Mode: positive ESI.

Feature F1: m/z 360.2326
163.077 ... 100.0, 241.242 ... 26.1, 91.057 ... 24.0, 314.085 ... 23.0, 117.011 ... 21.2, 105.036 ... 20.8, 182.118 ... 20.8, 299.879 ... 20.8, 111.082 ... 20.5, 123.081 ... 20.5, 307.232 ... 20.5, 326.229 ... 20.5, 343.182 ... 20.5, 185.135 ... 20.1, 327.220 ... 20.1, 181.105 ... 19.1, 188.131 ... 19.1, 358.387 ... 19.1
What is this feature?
No annotation. tR 4.6 min.

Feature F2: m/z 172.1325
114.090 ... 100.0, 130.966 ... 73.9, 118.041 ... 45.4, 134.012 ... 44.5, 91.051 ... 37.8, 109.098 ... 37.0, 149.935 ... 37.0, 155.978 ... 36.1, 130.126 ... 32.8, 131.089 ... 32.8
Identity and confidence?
Best ion formula, uncertain: C9H18NO2+. Some main peaks are unassigned, so the spectrum may be mixed. tR 4.9 min.

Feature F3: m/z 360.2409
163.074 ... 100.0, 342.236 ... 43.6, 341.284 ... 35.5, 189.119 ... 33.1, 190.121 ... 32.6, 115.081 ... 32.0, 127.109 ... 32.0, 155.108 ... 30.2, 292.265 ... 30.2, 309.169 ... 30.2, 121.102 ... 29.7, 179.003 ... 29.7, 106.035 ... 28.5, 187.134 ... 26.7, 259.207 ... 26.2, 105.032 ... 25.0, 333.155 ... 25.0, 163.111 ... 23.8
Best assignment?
By mass alone: 155.108 C9H15O2+, 121.102 C9H13+. tR 5.0 min.

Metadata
Species: Homo sapiens
Acquired on: maXis
Time: week 8
Material: skin swab, Arm
Clinical group: healthy
Method: C18 positive ESI, maXis Q-TOF
Treatment: personal products resumed
Title: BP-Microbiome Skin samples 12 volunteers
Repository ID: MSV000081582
